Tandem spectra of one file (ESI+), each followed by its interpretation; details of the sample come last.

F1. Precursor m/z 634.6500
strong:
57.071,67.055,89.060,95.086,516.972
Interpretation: Tentative composition C42H84NO2+. Confidence 0.61. Eluted at 10.5 min.
Peak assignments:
95.086 C7H11+
67.055 C5H7+
57.071 C4H9+

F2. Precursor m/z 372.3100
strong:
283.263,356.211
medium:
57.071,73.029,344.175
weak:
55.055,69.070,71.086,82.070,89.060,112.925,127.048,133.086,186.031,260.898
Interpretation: Tentative composition C21H42NO4+. A better scan would help confirm this. Confidence 0.84. Eluted at 10.4 min.
Peak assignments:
283.263 C18H35O2+ (loss of C3H7NO2)
73.029 C3H5O2+
71.086 C5H11+
69.070 C5H9+
57.071 C4H9+
55.055 C4H7+

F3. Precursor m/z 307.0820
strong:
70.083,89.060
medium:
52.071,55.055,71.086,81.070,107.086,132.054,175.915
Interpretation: Small ions: 107.086 C8H11+, 89.060 C4H9O2+, 81.070 C6H9+, 55.055 C4H7+. Possible markers: 89.060 (polyethylene glycol unit). Eluted at 10.5 min.

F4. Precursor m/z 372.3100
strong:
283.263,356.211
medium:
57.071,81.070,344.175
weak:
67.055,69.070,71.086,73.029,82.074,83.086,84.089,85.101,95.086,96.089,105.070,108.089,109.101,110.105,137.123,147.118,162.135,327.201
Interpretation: Tentative composition C21H42NO4+. Confidence 0.63. Eluted at 10.5 min.
Peak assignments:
283.263 C18H35O2+ (loss of C3H7NO2)
109.101 C8H13+
105.070 C8H9+
95.086 C7H11+
85.101 C6H13+
83.086 C6H11+
81.070 C6H9+
73.029 C3H5O2+
71.086 C5H11+
69.070 C5H9+
67.055 C5H7+
57.071 C4H9+

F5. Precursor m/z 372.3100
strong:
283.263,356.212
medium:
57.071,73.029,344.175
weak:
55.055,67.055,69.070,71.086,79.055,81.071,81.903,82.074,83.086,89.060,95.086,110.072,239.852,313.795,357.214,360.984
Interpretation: Tentative composition C21H42NO4+. A better scan would help confirm this. Confidence 0.85. Eluted at 10.5 min.
Peak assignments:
283.263 C18H35O2+ (loss of C3H7NO2)
95.086 C7H11+
83.086 C6H11+
81.071 C6H9+
79.055 C6H7+
73.029 C3H5O2+
71.086 C5H11+
69.070 C5H9+
67.055 C5H7+
57.071 C4H9+
55.055 C4H7+

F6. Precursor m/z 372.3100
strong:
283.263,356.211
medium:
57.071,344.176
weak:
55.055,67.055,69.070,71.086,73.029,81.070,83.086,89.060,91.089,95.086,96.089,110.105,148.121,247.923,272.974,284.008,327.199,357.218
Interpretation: Tentative composition C21H42NO4+. Confidence 0.63. Eluted at 10.5 min.
Peak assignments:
283.263 C18H35O2+ (loss of C3H7NO2)
95.086 C7H11+
83.086 C6H11+
81.070 C6H9+
73.029 C3H5O2+
71.086 C5H11+
69.070 C5H9+
67.055 C5H7+
57.071 C4H9+
55.055 C4H7+

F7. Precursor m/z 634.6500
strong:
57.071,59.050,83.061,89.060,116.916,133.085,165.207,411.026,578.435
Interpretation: Tentative composition C42H84NO2+. Eluted at 10.5 min.

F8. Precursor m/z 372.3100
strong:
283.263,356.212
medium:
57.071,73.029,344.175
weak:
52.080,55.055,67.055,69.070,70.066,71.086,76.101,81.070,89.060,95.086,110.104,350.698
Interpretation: Tentative composition C21H42NO4+. A better scan would help confirm this. Confidence 0.85. Eluted at 10.4 min.
Peak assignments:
283.263 C18H35O2+ (loss of C3H7NO2)
95.086 C7H11+
81.070 C6H9+
73.029 C3H5O2+
71.086 C5H11+
69.070 C5H9+
57.071 C4H9+
55.055 C4H7+

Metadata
Source: Papio
Mass spectrometer: Q Exactive
Preparation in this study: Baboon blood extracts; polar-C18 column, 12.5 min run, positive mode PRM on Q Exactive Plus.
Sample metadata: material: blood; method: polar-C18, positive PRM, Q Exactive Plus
Dataset: Massive UTEP BB Pos PRM 04192019
